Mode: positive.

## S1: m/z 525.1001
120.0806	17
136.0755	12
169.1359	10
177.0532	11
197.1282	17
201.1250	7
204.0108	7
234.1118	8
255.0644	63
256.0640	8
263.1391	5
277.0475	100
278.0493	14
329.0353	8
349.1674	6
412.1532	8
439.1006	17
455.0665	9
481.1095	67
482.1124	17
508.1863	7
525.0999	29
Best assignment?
Mass differences fit CO2 to 481.1095, C3H2O3 to 439.1006. By mass alone: 120.0806 C8H10N+. RT 3.9 min.

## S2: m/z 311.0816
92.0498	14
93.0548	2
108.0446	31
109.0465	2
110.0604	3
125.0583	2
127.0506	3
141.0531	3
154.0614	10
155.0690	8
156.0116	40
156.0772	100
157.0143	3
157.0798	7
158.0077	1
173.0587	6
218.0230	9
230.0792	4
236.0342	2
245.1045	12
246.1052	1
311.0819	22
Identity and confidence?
Likely Sulfadimethoxine, COc1cc(NS(=O)(=O)c2ccc(N)cc2)nc(OC)n1 (C12H14N4O4S, [M+H]+). Likely class: Benzene and substituted derivatives. RT 4.4 min.
Annotated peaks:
m/z 92.0498 C6H6N+ from *c1ccc(N)cc1
m/z 108.0446 C6H6NO+
m/z 154.0614 C6H8N3O2+ from *Nc1cc(OC)nc(OC)n1
m/z 156.0116 C6H6NO2S+ from *S(=O)(=O)c1ccc(N)cc1
m/z 156.0772 C6H10N3O2+ from *Nc1cc(OC)nc(OC)n1
m/z 218.0230 C6H8N3O4S+ from *S(=O)(=O)Nc1cc(OC)nc(OC)n1
m/z 245.1045 C12H13N4O2+ (H2O2S lost)
m/z 311.0819 C12H15N4O4S+ (precursor)
Possible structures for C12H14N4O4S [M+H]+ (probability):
Sulfadimethoxine, COc1cc(NS(=O)(=O)c2ccc(N)cc2)nc(OC)n1 (0.79)
sulphamoprine, COc1cc(OC)nc(NS(=O)(=O)c2ccc(N)cc2)n1 (0.09)
Sulfadoxine, COc1ncnc(NS(=O)(=O)c2ccc(N)cc2)c1OC (0.05)
not listed (0.07)

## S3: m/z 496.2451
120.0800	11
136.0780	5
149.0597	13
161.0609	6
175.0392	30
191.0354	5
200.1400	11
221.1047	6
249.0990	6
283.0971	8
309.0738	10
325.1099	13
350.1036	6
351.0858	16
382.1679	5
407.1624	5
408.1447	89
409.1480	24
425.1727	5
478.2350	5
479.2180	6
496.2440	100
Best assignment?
Likely formula C27H33N3O6 ([M+H]+, ion C27H34N3O6+). RT 3.6 min.
Annotated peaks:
m/z 120.0800 C8H10N+
m/z 149.0597 C9H9O2+
m/z 161.0609 C10H9O2+
m/z 175.0392 C10H7O3+
m/z 191.0354 C10H7O4+
m/z 200.1400 C9H18N3O2+
m/z 283.0971 C17H15O4+
m/z 309.0738 C16H11N3O4+•
m/z 325.1099 C19H17O5+ (C8H17N3O lost)
m/z 350.1036 C20H16NO5+ (C7H18N2O lost)
m/z 351.0858 C20H15O6+ (C7H19N3 lost)
m/z 382.1679 C22H24NO5+ (C5H10N2O lost)
m/z 407.1624 C23H23N2O5+ (C4H11NO lost)
m/z 408.1447 C23H22NO6+ (C4H12N2 lost)
m/z 425.1727 C23H25N2O6+ (C4H9N lost)
m/z 478.2350 C27H32N3O5+ (H2O lost)
m/z 479.2180 C27H31N2O6+ (NH3 lost)
m/z 496.2440 C27H34N3O6+ (precursor)
Possible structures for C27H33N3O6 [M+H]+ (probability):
COc1ccc2cc1Oc1cc(cc(OC)c1O)C=CC(=O)NCCCCNCCCNC(=O)C=C2 (0.07)
COc1cc2cc(OC)c1C=CC(=O)NCCCCNCCCNC(=O)C=Cc1ccc(O)c(c1)O2 (0.04)
COc1cc2ccc1Oc1cc(cc(OC)c1O)C=CC(=O)NCCCCNCCCNC(=O)C=C2 (in silico) (0.04)
not listed (0.85)

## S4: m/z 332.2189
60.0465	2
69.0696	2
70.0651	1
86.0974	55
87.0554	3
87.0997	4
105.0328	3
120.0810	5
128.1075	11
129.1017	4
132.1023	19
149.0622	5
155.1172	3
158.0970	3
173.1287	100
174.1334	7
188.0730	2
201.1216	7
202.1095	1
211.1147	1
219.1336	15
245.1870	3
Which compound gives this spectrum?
[M+H]+ of C15H29N3O5; a weak lead is Ser-Ile-Leu, CCC(C)C(NC(=O)C(N)CO)C(=O)NC(CC(C)C)C(=O)O or something close to it. RT 3.5 min.
Annotated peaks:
m/z 86.0974 C5H12N+
m/z 120.0810 C8H10N+
m/z 128.1075 C7H14NO+
m/z 132.1023 C6H14NO2+
m/z 173.1287 C8H17N2O2+ (C7H13NO3 lost)
m/z 219.1336 C9H19N2O4+ (C6H11NO lost)
Possible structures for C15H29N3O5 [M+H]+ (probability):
Ser-Ile-Ile, CCC(C)C(NC(=O)C(NC(=O)C(N)CO)C(C)CC)C(=O)O (0.16)
Ser-Ile-Leu, CCC(C)C(NC(=O)C(N)CO)C(=O)NC(CC(C)C)C(=O)O (0.10)
Ser-Leu-Leu, CC(C)CC(NC(=O)C(CC(C)C)NC(=O)C(N)CO)C(=O)O (0.04)
Ser-Leu-Ile, CCC(C)C(NC(=O)C(CC(C)C)NC(=O)C(N)CO)C(=O)O (0.04)
not listed (0.66)

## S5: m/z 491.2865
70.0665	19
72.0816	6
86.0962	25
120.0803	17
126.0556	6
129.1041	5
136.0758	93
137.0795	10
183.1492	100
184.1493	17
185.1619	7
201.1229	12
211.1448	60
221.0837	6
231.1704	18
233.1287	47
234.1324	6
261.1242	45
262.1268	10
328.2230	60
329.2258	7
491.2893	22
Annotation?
Tentative composition C25H39N4O6+. RT 3.8 min.
Annotated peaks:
m/z 70.0665 C4H8N+
m/z 72.0816 C4H10N+
m/z 86.0962 C5H12N+
m/z 120.0803 C8H10N+
m/z 126.0556 C6H8NO2+
m/z 136.0758 C8H10NO+
m/z 183.1492 C10H19N2O+
m/z 201.1229 C9H17N2O3+
m/z 211.1448 C11H19N2O2+
m/z 221.0837 C13H9N4+
m/z 231.1704 C11H23N2O3+
m/z 233.1287 C13H17N2O2+
m/z 261.1242 C14H17N2O3+
m/z 328.2230 C16H30N3O4+ (C9H9NO2 lost)
m/z 491.2893 C25H39N4O6+ (precursor)
Possible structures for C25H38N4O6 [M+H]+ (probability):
CC(C)CC(NC(=O)C1CCCN1C(=O)C(N)Cc1ccc(O)cc1)C(=O)NC(C(=O)O)C(C)C (in silico) (0.09)
tyrosyl-l-valyl-l-prolyl-l-leucine, CC(C)CC(NC(=O)C1CCCN1C(=O)C(NC(=O)C(N)Cc1ccc(O)cc1)C(C)C)C(=O)O (0.06)
CCC(C)C(NC(=O)C1CCCN1C(=O)C(N)Cc1ccc(O)cc1)C(=O)NC(C(=O)O)C(C)C (in silico) (0.03)
not listed (0.82)

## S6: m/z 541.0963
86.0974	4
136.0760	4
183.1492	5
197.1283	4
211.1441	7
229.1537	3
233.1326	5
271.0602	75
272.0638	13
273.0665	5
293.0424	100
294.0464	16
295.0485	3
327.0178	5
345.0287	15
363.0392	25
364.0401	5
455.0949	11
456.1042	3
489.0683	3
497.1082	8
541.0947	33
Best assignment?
[M+Na]+ of C24H22O13; probably Malonylgenistin, O=C(O)CC(=O)OCC1OC(Oc2cc(O)c3c(=O)c(-c4ccc(O)cc4)coc3c2)C(O)C(O)C1O or a near isomer. RT 4.2 min.
Annotated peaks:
m/z 233.1326 C18H17+
m/z 293.0424 C15H10NaO5+
m/z 455.0949 C21H20NaO10+ (C3H2O3 lost)
m/z 497.1082 C23H22NaO11+ (CO2 lost)
m/z 541.0947 C24H22NaO13+ (precursor)
Possible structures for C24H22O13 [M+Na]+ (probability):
Malonylgenistin, O=C(O)CC(=O)OCC1OC(Oc2cc(O)c3c(=O)c(-c4ccc(O)cc4)coc3c2)C(O)C(O)C1O (0.22)
O=C(O)CC(=O)OCC1OC(Oc2cc(O)c3c(=O)cc(-c4ccc(O)cc4)oc3c2)C(O)C(O)C1O (0.16)
not listed (0.62)

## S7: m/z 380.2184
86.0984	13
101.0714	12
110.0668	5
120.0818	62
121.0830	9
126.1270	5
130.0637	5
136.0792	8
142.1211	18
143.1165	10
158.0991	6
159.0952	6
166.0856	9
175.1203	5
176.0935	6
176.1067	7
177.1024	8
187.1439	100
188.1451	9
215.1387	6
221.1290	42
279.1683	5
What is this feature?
[M+H]+ of C19H29N3O5; a weak lead is Thr-Leu-Phe, CC(C)CC(NC(=O)C(N)C(C)O)C(=O)NC(Cc1ccccc1)C(=O)O or something close to it. RT 3.8 min.
Annotated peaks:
m/z 101.0714 C4H9N2O+
m/z 120.0818 C8H10N+
m/z 126.1270 C8H16N+
m/z 166.0856 C9H12NO2+
m/z 176.0935 C7H14NO4+
m/z 176.1067 C11H14NO+
m/z 177.1024 C10H13N2O+
m/z 187.1439 C9H19N2O2+ (C10H11NO3 lost)
m/z 215.1387 C10H19N2O3+ (C9H11NO2 lost)
m/z 221.1290 C12H17N2O2+ (C7H13NO3 lost)
Possible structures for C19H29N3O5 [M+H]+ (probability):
Thr-Leu-Phe, CC(C)CC(NC(=O)C(N)C(C)O)C(=O)NC(Cc1ccccc1)C(=O)O (0.16)
Thr-Ile-Phe, CCC(C)C(NC(=O)C(N)C(C)O)C(=O)NC(Cc1ccccc1)C(=O)O (0.08)
not listed (0.76)

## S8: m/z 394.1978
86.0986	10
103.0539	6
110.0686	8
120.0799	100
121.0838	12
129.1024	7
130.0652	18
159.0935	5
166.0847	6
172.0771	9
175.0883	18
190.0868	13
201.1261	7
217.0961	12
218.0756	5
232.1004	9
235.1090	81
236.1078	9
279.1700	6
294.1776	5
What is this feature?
Likely formula C19H27N3O6 ([M+H]+, ion C19H28N3O6+). RT 3.9 min.
Annotated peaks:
m/z 103.0539 C8H7+
m/z 120.0799 C8H10N+
m/z 129.1024 C6H13N2O+
m/z 130.0652 C9H8N+
m/z 172.0771 C11H10NO+
m/z 175.0883 C10H11N2O+
m/z 190.0868 C11H12NO2+
m/z 217.0961 C12H13N2O2+ (C7H15NO4 lost)
m/z 235.1090 C12H15N2O3+ (C7H13NO3 lost)
m/z 236.1078 C16H14NO+ (C3H14N2O5 lost)
m/z 279.1700 C15H23N2O3+ (C4H5NO3 lost)
Possible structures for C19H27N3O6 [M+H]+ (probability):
Asp-Phe-Leu, CC(C)CC(NC(=O)C(Cc1ccccc1)NC(=O)C(N)CC(=O)O)C(=O)O (0.30)
Asp-Phe-Ile, CCC(C)C(NC(=O)C(Cc1ccccc1)NC(=O)C(N)CC(=O)O)C(=O)O (0.18)
not listed (0.52)

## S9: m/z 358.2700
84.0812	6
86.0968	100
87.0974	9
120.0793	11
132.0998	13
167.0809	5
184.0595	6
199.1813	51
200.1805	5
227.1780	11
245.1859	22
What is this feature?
Likely formula C18H35N3O4 ([M+H]+, ion C18H36N3O4+). RT 4.0 min.
Annotated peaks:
m/z 84.0812 C5H10N+
m/z 86.0968 C5H12N+
m/z 167.0809 C8H11N2O2+ (C10H25NO2 lost)
m/z 184.0595 C8H10NO4+ (C10H26N2 lost)
m/z 199.1813 C11H23N2O+ (C7H13NO3 lost)
m/z 245.1859 C12H25N2O3+ (C6H11NO lost)
Possible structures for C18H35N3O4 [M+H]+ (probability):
Leu-leu-leu, CC(C)CC(N)C(=O)NC(CC(C)C)C(=O)NC(CC(C)C)C(=O)O (0.15)
Ile-Ile-Ile, CCC(C)C(N)C(=O)NC(C(=O)NC(C(=O)O)C(C)CC)C(C)CC (0.04)
not listed (0.81)

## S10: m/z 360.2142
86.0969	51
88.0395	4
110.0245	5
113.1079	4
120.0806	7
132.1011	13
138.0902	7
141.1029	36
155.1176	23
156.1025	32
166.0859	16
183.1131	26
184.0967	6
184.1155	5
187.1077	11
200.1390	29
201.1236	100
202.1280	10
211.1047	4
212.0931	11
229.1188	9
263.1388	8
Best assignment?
[M+H]+ of C16H29N3O6; a weak lead is Asp-Leu-Ile, CCC(C)C(NC(=O)C(CC(C)C)NC(=O)C(N)CC(=O)O)C(=O)O or something close to it. RT 3.5 min.
Annotated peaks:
m/z 86.0969 C5H12N+
m/z 110.0245 C5H4NO2+
m/z 113.1079 C6H13N2+
m/z 120.0806 C8H10N+
m/z 132.1011 C6H14NO2+
m/z 141.1029 C7H13N2O+
m/z 155.1176 C8H15N2O+
m/z 156.1025 C8H14NO2+
m/z 166.0859 C9H12NO2+ (C7H18N2O4 lost)
m/z 183.1131 C9H15N2O2+ (C7H15NO4 lost)
m/z 184.0967 C9H14NO3+ (C7H16N2O3 lost)
m/z 187.1077 C8H15N2O3+ (C8H15NO3 lost)
m/z 200.1390 C9H18N3O2+ (C7H12O4 lost)
m/z 201.1236 C9H17N2O3+ (C7H13NO3 lost)
m/z 212.0931 C10H14NO4+ (C6H16N2O2 lost)
m/z 229.1188 C10H17N2O4+ (C6H13NO2 lost)
m/z 263.1388 C14H19N2O3+ (C2H11NO3 lost)
Possible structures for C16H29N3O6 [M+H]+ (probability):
Asp-Ile-Ile, CCC(C)C(NC(=O)C(NC(=O)C(N)CC(=O)O)C(C)CC)C(=O)O (0.11)
Asp-Leu-Ile, CCC(C)C(NC(=O)C(CC(C)C)NC(=O)C(N)CC(=O)O)C(=O)O (0.08)
Asp-Leu-Leu, CC(C)CC(NC(=O)C(CC(C)C)NC(=O)C(N)CC(=O)O)C(=O)O (0.07)
Asp-Ile-Leu, CCC(C)C(NC(=O)C(N)CC(=O)O)C(=O)NC(CC(C)C)C(=O)O (0.07)
not listed (0.67)

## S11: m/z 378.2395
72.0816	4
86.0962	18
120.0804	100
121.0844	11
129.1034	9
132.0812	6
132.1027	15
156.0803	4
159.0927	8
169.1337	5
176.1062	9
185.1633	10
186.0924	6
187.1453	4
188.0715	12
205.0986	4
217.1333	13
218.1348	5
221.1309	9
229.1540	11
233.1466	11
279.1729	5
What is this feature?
[M+H]+ of C20H31N3O4; a weak lead is Ile-Phe-Val, CCC(C)C(N)C(=O)NC(Cc1ccccc1)C(=O)NC(C(=O)O)C(C)C or something close to it. RT 3.9 min.
Annotated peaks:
m/z 72.0816 C4H10N+
m/z 86.0962 C5H12N+
m/z 120.0804 C8H10N+
m/z 129.1034 C6H13N2O+
m/z 132.0812 C9H10N+
m/z 132.1027 C6H14NO2+
m/z 156.0803 C11H10N+
m/z 159.0927 C10H11N2+
m/z 169.1337 C9H17N2O+
m/z 176.1062 C11H14NO+
m/z 186.0924 C12H12NO+ (C8H20N2O3 lost)
m/z 187.1453 C9H19N2O2+ (C11H13NO2 lost)
m/z 188.0715 C11H10NO2+ (C9H22N2O2 lost)
m/z 205.0986 C11H13N2O2+ (C9H19NO2 lost)
m/z 217.1333 C13H17N2O+ (C7H15NO3 lost)
m/z 229.1540 C11H21N2O3+ (C9H11NO lost)
m/z 279.1729 C15H23N2O3+ (C5H9NO lost)

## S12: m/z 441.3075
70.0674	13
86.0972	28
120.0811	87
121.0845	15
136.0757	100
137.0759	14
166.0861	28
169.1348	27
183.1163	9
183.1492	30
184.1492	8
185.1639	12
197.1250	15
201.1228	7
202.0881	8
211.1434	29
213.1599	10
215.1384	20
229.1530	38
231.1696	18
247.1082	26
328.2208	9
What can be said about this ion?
Tentative composition C22H41N4O5+. RT 4.0 min.
Annotated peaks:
m/z 86.0972 C5H12N+
m/z 120.0811 C8H10N+
m/z 136.0757 C8H10NO+
m/z 166.0861 C9H12NO2+
m/z 169.1348 C9H17N2O+
m/z 183.1163 C14H15+
m/z 183.1492 C10H19N2O+
m/z 185.1639 C10H21N2O+
m/z 197.1250 C5H17N4O4+
m/z 201.1228 C9H17N2O3+
m/z 202.0881 C12H12NO2+
m/z 211.1434 C11H19N2O2+
m/z 213.1599 C11H21N2O2+
m/z 215.1384 C10H19N2O3+
m/z 231.1696 C11H23N2O3+

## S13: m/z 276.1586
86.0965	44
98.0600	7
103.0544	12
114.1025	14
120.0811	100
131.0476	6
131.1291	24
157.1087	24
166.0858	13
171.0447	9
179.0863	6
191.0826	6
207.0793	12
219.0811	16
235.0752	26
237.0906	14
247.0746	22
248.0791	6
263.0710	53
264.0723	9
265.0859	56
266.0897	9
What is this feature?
By mass alone: 131.1291 C5H15N4+, 120.0811 C8H10N+, 103.0544 C8H7+, 86.0965 C5H12N+. RT 3.5 min.

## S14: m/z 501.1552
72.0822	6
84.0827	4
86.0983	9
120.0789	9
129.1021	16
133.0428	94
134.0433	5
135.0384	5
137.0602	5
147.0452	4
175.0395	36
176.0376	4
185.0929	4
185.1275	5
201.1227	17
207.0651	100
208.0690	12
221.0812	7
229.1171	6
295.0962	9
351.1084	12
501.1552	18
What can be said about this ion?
By mass alone: 72.0822 C4H10N+. Ranked ion formulas (unconfirmed): C21H29N2O10S+ 0.10. RT 3.4 min.

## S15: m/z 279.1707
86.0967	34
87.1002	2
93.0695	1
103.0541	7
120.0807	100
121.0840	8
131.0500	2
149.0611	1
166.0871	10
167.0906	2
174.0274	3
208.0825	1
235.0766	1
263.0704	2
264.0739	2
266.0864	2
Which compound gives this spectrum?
[M+H]+ of C15H22N2O3; a weak lead is H-Phe-Leu-OH, CC(C)CC(NC(=O)C(N)Cc1ccccc1)C(=O)O or something close to it. RT 3.5 min.
Annotated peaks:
m/z 86.0967 C5H12N+ (C10H11NO3 lost)
m/z 103.0541 C8H7+ (C7H16N2O3 lost)
m/z 120.0807 C8H10N+ (C7H13NO3 lost)
m/z 166.0871 C9H12NO2+ (C6H11NO lost)

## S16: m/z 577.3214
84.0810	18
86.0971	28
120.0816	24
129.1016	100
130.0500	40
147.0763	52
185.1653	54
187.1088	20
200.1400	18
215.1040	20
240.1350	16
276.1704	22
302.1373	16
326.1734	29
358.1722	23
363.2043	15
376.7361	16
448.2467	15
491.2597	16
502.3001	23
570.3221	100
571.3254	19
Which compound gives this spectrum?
By mass alone: 147.0763 C5H11N2O3+, 130.0500 C5H8NO3+, 120.0816 C8H10N+, 86.0971 C5H12N+, 84.0810 C5H10N+. RT 3.9 min.

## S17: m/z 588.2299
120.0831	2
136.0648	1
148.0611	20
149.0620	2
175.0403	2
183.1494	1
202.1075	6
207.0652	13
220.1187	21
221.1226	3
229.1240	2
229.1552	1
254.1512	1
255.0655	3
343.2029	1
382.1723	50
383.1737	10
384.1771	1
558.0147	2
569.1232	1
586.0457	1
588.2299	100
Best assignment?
Tentative composition C27H34N5O10+. RT 3.5 min.
Annotated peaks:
m/z 175.0403 C10H7O3+
m/z 202.1075 C9H16NO4+
m/z 207.0652 C11H11O4+
m/z 588.2299 C27H34N5O10+ (precursor)
Possible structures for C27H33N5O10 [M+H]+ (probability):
COc1cc(C=CC(=O)OCC2OC(OCC(C)=CCNc3ncnc4nc[nH]c34)C(O)C(O)C2O)cc(OC)c1O (in silico) (0.10)
not listed (0.90)

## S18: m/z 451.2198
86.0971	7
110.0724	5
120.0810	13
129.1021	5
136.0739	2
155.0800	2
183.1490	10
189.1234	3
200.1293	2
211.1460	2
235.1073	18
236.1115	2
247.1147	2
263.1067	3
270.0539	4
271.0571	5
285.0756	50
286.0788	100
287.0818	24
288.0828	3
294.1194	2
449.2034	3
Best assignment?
Likely formula C21H30N4O7 ([M+H]+, ion C21H31N4O7+). Likely class: Polypeptides. This scan alone may not settle the call. RT 3.6 min.
Annotated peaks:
m/z 86.0971 C5H12N+
m/z 110.0724 C5H8N3+
m/z 120.0810 C8H10N+
m/z 129.1021 C6H13N2O+
m/z 183.1490 C10H19N2O+
m/z 235.1073 C12H15N2O3+
m/z 271.0571 C10H11N2O7+ (C11H20N2 lost)
m/z 286.0788 C11H14N2O7+•

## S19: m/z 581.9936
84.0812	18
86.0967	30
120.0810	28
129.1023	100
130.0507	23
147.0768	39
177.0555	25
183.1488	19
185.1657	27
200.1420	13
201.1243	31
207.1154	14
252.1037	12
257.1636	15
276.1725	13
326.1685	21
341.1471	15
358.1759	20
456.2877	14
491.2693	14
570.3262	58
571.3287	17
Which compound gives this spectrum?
By mass alone: 130.0507 C5H8NO3+, 120.0810 C8H10N+, 86.0967 C5H12N+, 84.0812 C5H10N+. RT 4.0 min.

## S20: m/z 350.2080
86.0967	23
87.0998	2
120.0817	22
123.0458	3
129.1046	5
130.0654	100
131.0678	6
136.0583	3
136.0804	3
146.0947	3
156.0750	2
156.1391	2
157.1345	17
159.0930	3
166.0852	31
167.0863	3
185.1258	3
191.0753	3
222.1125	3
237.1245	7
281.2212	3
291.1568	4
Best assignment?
Likely formula C18H27N3O4 ([M+H]+, ion C18H28N3O4+). This scan alone may not settle the call. RT 3.8 min.
Annotated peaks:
m/z 86.0967 C5H12N+
m/z 120.0817 C8H10N+
m/z 130.0654 C9H8N+
m/z 157.1345 C8H17N2O+ (C10H11NO3 lost)
m/z 237.1245 C12H17N2O3+ (C6H11NO lost)
Possible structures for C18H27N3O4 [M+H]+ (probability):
Phe-Ala-Ile, CCC(C)C(NC(=O)C(C)NC(=O)C(N)Cc1ccccc1)C(=O)O (0.08)
Ala-Phe-Leu, CC(C)CC(NC(=O)C(Cc1ccccc1)NC(=O)C(C)N)C(=O)O (0.04)
not listed (0.88)

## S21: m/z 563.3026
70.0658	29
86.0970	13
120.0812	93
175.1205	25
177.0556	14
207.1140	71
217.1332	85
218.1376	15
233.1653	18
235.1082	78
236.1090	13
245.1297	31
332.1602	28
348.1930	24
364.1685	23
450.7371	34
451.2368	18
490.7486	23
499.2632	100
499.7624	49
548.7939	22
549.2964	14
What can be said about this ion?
By mass alone: 120.0812 C8H10N+, 86.0970 C5H12N+, 70.0658 C4H8N+. RT 4.1 min.

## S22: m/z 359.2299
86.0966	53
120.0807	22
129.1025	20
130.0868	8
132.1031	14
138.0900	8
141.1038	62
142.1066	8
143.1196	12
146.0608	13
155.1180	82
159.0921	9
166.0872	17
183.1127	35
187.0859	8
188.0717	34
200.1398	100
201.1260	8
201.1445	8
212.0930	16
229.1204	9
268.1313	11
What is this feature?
[M+H]+ of C16H30N4O5; a weak lead is Asn-Ile-Leu, CCC(C)C(NC(=O)C(N)CC(N)=O)C(=O)NC(CC(C)C)C(=O)O or something close to it. Likely class: Polypeptides. RT 3.4 min.
Annotated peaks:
m/z 86.0966 C5H12N+
m/z 120.0807 C8H10N+
m/z 129.1025 C6H13N2O+
m/z 130.0868 C6H12NO2+
m/z 132.1031 C6H14NO2+
m/z 141.1038 C7H13N2O+
m/z 146.0608 C9H8NO+
m/z 155.1180 C8H15N2O+
m/z 159.0921 C10H11N2+
m/z 166.0872 C9H12NO2+ (C7H19N3O3 lost)
m/z 183.1127 C9H15N2O2+ (C7H16N2O3 lost)
m/z 187.0859 C11H11N2O+ (C5H20N2O4 lost)
m/z 188.0717 C11H10NO2+ (C5H21N3O3 lost)
m/z 200.1398 C9H18N3O2+ (C7H13NO3 lost)
m/z 212.0930 C10H14NO4+ (C6H17N3O lost)
m/z 229.1204 C10H17N2O4+ (C6H14N2O lost)
m/z 268.1313 C14H20O5+•

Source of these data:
Source given for the study: food metagenome
Mass spectrometer: maXis
Method: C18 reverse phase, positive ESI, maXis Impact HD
Extract: ethanol-water
Material: food
Project: GFOP - Food - Plate1-26;28
MassIVE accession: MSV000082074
